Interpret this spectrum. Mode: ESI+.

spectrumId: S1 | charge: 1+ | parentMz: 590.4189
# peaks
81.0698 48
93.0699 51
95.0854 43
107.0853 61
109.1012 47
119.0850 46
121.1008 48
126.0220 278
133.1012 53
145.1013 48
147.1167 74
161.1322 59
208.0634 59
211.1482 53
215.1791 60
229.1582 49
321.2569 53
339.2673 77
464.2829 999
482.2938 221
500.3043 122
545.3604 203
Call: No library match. No formula scored well. Losses from the precursor: C2H7N to 545.3604. Low-mass fragments fit 161.1322 C12H17+, 147.1167 C11H15+, 133.1012 C10H13+, 107.0853 C8H11+, 93.0699 C7H9+. Observed at 6.4 min.

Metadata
Source: Mus musculus
MS platform: Q Exactive
Preparation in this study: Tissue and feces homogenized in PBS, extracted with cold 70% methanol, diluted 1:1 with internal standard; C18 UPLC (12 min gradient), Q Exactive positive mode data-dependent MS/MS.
Material: gallbladder
Extract: 70% methanol
Genotype: wild type
Study: BAAT knockout mouse metabolome
